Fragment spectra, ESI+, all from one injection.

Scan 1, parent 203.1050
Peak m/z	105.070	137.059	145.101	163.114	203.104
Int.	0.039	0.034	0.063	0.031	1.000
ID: Tentative composition C11H16NaO2+. This scan alone may not settle the call. Confidence 0.86. tR 195 s.
Structure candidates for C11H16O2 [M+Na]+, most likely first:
Dihydroactinidiolide, CC1(C)CCCC2(C)OC(=O)C=C12 (26%)
C=C1C(=O)OC2CCCCCCC12 (4%)
not listed (70%)

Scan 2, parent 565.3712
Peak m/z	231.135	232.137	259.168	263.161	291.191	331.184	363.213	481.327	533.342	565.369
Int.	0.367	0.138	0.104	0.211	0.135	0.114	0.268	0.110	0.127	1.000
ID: Precursor loses CH4O to 533.342. No formula scored well. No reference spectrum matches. tR 393 s.

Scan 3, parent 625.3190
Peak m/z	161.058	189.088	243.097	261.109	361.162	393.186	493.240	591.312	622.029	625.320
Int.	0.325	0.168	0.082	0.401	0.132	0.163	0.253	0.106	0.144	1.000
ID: No formula scored well. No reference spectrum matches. tR 199 s.

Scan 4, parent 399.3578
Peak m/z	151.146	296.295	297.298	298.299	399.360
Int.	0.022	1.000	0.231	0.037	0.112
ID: [M+H]+ of C23H46N2O3; probably pendecamaine, CCCCCCCCCCCCCCCC(=O)NCCC[N+](C)(C)CC(=O)[O-] or a near isomer. Class: Carboxylic acids and derivatives. Confidence 0.80. tR 299 s.
Structure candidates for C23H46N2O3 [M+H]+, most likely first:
pendecamaine, CCCCCCCCCCCCCCCC(=O)NCCC[N+](C)(C)CC(=O)[O-] (80%)
not listed (20%)

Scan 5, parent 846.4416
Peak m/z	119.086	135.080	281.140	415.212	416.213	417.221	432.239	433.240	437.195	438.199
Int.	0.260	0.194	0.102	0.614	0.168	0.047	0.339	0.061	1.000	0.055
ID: Tentative composition C48H64NO12+. This ion alone may not settle the call. Confidence 0.69. tR 232 s.

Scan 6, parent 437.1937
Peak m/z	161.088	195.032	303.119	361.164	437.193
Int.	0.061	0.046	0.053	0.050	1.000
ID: Tentative composition C24H30NaO6+. This scan alone may not settle the call. tR 229 s.

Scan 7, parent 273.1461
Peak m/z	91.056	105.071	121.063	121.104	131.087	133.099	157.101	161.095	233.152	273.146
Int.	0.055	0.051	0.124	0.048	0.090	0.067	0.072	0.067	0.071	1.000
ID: Assigned ions: 157.101 C12H13+, 121.063 C6H10NaO+. Tentative composition C15H22NaO3+. Confidence 0.65. tR 198 s.

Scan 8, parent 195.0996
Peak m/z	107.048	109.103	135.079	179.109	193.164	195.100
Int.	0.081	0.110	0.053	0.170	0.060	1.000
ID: The ion is C9H16NaO3+. This ion alone may not settle the call. tR 171 s.

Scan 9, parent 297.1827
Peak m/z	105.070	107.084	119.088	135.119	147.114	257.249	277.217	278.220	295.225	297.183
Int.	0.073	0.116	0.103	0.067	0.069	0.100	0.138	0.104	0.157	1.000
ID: Tentative composition C18H26NaO2+. tR 345 s.

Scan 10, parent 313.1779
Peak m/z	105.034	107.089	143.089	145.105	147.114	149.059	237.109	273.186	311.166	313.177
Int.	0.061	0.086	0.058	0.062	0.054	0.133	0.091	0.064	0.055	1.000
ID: Tentative composition C18H26NaO3+. This scan alone may not settle the call. tR 215 s.

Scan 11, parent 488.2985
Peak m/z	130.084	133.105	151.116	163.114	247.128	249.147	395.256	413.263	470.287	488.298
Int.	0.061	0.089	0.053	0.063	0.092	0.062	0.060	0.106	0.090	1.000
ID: Precursor loses H2O to 470.287. Likely formula C26H43NO6 ([M+Na]+, ion C26H43NNaO6+). tR 182 s.

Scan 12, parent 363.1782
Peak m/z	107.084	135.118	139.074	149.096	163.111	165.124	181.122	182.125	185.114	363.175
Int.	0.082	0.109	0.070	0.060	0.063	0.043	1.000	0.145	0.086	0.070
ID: Main product ions: 181.122 C11H17O2+, 107.084 C8H11+. Tentative composition C20H27O6+. Confidence 0.78. tR 196 s.

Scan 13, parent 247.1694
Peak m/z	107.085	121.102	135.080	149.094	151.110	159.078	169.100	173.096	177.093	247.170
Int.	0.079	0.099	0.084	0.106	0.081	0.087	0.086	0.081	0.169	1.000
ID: Peaks explained: 169.100 C13H13+, 135.080 C9H11O+, 121.102 C9H13+. Tentative composition C16H23O2+. tR 298 s.

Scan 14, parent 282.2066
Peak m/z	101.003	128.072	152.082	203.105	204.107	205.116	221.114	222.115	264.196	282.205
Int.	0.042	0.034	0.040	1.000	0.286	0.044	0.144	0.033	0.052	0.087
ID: The ion is C16H28NO3+. This scan alone may not settle the call. Some main peaks are unassigned, so the spectrum may be mixed. tR 197 s.

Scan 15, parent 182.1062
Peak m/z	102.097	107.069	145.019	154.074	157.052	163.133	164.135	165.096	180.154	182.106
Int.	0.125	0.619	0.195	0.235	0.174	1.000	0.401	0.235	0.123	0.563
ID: Precursor loses C2H4 to 154.074. No formula scored well. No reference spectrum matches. tR 166 s.

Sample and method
Organism or sample type: Cyanobacteria
Mass spectrometer: maXis
Dataset: Cyanobacteria Plate 32 33 34
Tags: cyanobacterial extracts
